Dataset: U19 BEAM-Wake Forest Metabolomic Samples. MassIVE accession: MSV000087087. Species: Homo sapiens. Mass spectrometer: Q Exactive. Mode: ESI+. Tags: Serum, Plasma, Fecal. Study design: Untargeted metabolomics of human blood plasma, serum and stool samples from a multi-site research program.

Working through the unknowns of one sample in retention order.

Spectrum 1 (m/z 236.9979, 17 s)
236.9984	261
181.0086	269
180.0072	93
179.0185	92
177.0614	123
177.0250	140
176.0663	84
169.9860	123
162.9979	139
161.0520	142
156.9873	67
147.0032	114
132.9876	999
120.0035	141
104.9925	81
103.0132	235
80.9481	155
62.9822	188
Reads as inorganic or metal-containing ion. This scan alone may not settle the call.

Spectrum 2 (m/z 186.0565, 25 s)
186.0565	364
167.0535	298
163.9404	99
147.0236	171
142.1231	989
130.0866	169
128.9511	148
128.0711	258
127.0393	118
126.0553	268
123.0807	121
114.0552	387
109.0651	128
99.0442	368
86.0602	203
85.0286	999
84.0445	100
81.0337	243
Likely formula C6H13NO2S ([M+Na]+, ion C6H13NNaO2S+). Another ion of the same compound would help confirm this.
Peaks:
186.0565 = C6H13NNaO2S+ (precursor)
130.0866 = C6H12NO2+
128.0711 = C6H10NO2+
114.0552 = C5H8NO2+
99.0442 = C5H7O2+
86.0602 = C4H8NO+
85.0286 = C4H5O2+
84.0445 = C4H6NO+
81.0337 = C5H5O+

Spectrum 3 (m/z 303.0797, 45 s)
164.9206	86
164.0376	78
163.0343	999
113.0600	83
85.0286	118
Low-mass fragments fit 113.0600 C6H9O2+, 85.0286 C4H5O2+. Formula: undetermined. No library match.

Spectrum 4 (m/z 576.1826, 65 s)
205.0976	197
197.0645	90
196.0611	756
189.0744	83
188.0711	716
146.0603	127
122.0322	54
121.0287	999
Formula candidates: C26H30N3O12+ 0.25. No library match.

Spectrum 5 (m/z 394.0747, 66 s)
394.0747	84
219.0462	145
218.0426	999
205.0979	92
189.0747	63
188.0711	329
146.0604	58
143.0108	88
Likely formula C15H17NO10 ([M+Na]+, ion C15H17NNaO10+). Another ion of the same compound would help confirm this.
Peaks:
394.0747 = C15H17NNaO10+ (precursor)
218.0426 = C9H9NNaO4+
188.0711 = C11H10NO2+
146.0604 = C9H8NO+
143.0108 = C7H4NaO2+

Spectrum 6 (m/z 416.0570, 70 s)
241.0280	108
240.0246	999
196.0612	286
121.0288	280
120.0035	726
Losses from the precursor: C6H8O6 to 240.0246. Formula candidates: C17H19ClNO7S+ 0.12. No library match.

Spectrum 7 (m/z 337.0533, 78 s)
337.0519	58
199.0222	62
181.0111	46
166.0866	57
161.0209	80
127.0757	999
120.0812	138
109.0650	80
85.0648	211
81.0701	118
Low-mass fragments fit 127.0757 C7H11O2+, 120.0812 C8H10N+, 109.0650 C7H9O+, 85.0648 C5H9O+, 81.0701 C6H9+. Formula: undetermined. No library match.

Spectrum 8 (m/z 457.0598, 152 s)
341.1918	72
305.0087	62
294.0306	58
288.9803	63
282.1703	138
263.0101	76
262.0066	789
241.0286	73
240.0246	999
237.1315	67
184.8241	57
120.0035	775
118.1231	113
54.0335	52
Low-mass fragments fit 118.1231 C6H16NO+, 54.0335 C3H4N+. Formula: undetermined. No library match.
